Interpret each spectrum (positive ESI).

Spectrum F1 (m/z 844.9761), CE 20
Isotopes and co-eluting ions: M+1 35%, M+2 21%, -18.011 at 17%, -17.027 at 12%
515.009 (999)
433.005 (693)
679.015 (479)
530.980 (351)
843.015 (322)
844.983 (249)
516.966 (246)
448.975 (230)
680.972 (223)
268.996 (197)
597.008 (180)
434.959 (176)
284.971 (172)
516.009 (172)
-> Likely salt cluster ion: C17H28O22PNa10+. (p = 0.76). Observed at 18.1 min.

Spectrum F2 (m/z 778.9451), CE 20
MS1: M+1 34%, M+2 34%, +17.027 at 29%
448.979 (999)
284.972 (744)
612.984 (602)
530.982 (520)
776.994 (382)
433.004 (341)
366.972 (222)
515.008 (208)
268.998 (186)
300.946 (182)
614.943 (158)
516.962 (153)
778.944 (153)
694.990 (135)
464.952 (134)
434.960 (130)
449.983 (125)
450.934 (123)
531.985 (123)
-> Likely salt cluster ion: C15H25O20PNa8K+. (p = 0.89). Observed at 18.1 min.

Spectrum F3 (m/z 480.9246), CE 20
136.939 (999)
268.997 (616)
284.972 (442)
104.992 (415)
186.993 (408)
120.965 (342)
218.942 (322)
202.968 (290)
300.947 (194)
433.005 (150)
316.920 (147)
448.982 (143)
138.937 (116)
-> Reads as inorganic or metal-containing ion. (p = 0.80). Observed at 18.1 min.

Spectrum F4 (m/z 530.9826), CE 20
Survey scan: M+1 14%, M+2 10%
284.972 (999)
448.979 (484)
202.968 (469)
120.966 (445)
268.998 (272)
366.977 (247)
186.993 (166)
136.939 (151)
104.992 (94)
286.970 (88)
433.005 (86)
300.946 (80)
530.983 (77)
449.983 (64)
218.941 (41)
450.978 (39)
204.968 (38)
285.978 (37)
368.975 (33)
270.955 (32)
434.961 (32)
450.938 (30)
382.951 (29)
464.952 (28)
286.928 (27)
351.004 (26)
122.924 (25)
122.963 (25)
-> Reads as inorganic or metal-containing ion. (p = 0.80). Observed at 18.1 min.

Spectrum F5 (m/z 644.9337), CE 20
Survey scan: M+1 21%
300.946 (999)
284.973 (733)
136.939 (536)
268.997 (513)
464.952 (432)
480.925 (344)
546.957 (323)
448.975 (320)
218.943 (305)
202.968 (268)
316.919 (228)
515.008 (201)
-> Reads as inorganic or metal-containing ion. (p = 0.80). Observed at 18.1 min.

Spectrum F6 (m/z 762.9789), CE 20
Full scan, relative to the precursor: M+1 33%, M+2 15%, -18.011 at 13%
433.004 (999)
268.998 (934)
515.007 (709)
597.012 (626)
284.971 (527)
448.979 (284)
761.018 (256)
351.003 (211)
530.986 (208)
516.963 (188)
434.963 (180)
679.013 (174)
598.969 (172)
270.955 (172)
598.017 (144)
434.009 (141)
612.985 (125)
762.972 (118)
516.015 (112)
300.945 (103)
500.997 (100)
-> Likely salt cluster ion: C15H25O20PNa9+. (p = 0.79). Observed at 18.1 min.

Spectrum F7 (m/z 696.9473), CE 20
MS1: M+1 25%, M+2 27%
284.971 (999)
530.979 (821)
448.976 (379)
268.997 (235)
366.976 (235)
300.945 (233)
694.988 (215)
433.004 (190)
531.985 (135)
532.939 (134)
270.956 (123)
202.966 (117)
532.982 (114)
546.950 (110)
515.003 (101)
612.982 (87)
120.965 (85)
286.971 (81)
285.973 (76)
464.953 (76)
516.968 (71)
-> Reads as inorganic or metal-containing ion. (p = 0.80). Observed at 18.1 min.

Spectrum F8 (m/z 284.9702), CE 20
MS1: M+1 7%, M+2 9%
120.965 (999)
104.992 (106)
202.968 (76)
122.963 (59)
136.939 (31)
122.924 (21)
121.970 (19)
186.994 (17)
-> Reads as inorganic or metal-containing ion. (p = 0.80). Observed at 18.1 min.

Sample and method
Organism: Homo sapiens
MS platform: Bruker Impact II QqTOF
Clinical group: compensated NAFLD-related cirrhosis
Method: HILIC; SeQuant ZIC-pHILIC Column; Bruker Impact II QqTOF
Material: serum
Sample: chromatography: HILIC; SeQuant ZIC-pHILIC Column
Project: Cirrhosis-related metabolomics study
Accession: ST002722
